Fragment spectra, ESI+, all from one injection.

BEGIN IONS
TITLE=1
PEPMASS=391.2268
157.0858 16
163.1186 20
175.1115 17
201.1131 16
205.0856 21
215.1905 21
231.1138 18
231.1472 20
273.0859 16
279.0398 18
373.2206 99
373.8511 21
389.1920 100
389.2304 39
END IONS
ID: Ion formula probably C20H33F2O5+. A better scan would help confirm this. tR 228 s.

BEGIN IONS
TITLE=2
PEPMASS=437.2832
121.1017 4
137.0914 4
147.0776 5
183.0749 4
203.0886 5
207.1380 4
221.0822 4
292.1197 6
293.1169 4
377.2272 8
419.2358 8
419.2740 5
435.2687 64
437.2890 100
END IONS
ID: Formula candidates: C24H41N2O3S+, score 0.39. Small ions: 121.1017 C9H13+. tR 230 s.

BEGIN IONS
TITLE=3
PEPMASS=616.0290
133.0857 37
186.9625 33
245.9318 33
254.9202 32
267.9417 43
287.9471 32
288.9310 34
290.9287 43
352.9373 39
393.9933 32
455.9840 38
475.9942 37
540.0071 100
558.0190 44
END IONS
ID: Likely inorganic or metal-containing ion. (p = 0.65). tR 230 s.

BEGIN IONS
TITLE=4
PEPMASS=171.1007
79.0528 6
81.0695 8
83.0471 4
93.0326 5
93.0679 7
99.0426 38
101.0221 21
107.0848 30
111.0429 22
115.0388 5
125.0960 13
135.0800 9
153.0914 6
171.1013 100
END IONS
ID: Likely formula C9H14O3 ([M+H]+, ion C9H15O3+). A better scan would help confirm this. (p = 0.79). tR 231 s.
Peaks:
171.1013 precursor
153.0914 C9H13O2+ loss of H2O
135.0800 C9H11O+ loss of 2 H2O
125.0960 C8H13O+ loss of CH2O2
115.0388 C5H7O3+ loss of C4H8
111.0429 C6H7O2+ loss of C3H8O
107.0848 C8H11+ loss of CH2O2 + H2O
93.0326 C6H5O+ loss of C3H10O2
81.0695 C6H9+ loss of C3H6O3

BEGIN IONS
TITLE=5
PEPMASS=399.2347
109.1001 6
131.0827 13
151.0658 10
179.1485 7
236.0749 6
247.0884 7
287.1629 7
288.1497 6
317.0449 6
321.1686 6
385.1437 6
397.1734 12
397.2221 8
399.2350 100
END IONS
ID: Composition C19H36NaO7+; not identified further. This ion alone may not settle the call. tR 231 s.

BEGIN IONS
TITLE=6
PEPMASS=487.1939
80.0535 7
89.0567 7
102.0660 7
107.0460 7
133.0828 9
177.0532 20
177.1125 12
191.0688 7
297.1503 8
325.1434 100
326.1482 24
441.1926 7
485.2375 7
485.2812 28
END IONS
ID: Ion formula probably C24H32NaO9+. (p = 0.89). tR 233 s.
Peaks:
325.1434 C20H21O4+ loss of C4H11NaO5
177.1125 C8H17O4+
107.0460 C5H8NaO+

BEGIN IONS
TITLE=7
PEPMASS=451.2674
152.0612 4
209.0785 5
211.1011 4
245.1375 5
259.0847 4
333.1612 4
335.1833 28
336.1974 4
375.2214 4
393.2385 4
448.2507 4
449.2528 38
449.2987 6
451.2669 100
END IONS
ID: Ion formula probably C23H40NaO7+. A better scan would help confirm this. tR 233 s.

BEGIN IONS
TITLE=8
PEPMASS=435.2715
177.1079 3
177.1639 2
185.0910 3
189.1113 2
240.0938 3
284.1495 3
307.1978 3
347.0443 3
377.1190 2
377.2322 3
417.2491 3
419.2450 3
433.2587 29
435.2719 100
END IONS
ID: Ion formula probably C25H39O6+. A better scan would help confirm this. tR 235 s.

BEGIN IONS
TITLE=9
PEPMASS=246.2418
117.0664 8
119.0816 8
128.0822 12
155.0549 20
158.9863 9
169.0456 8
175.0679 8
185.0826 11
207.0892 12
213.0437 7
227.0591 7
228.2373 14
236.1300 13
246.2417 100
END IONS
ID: Composition C14H32NO2+; not identified further. A better scan would help confirm this. tR 236 s.

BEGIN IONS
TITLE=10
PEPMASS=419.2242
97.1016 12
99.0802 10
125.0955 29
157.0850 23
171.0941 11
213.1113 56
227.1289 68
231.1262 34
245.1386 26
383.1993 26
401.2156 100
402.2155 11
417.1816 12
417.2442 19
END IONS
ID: Small ions: 99.0802 C6H11O+, 97.1016 C7H13+. tR 237 s.

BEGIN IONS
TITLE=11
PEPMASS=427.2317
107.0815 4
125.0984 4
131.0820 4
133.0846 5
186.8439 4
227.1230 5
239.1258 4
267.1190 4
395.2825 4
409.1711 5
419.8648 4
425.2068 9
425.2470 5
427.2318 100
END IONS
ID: Ion formula probably C20H36NaO8+. A better scan would help confirm this. tR 238 s.

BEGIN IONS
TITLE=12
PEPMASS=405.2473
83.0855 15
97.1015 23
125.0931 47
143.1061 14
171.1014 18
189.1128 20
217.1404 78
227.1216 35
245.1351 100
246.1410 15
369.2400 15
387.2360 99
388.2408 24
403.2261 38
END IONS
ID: Ion formula probably C20H37O8+. Some main peaks are unassigned, so the spectrum may be mixed. tR 239 s.

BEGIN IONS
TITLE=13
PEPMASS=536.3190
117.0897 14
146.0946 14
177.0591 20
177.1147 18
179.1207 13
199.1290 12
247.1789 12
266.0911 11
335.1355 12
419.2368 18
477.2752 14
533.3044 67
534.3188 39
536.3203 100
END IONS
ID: Ion formula probably C27H47NNaO8+. This ion alone may not settle the call. tR 244 s.

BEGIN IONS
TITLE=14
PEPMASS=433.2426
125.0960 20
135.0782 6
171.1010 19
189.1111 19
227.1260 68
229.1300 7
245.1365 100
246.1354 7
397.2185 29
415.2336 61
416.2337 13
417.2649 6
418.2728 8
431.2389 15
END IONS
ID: Ion formula probably C21H37O9+. A better scan would help confirm this. tR 249 s.

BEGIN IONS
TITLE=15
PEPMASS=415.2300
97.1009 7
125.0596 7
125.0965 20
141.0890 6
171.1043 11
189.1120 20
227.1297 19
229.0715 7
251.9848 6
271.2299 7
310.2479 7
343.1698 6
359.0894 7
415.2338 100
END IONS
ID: Small ions: 125.0965 C8H13O+, 125.0596 C7H9O2+, 97.1009 C7H13+. tR 250 s.
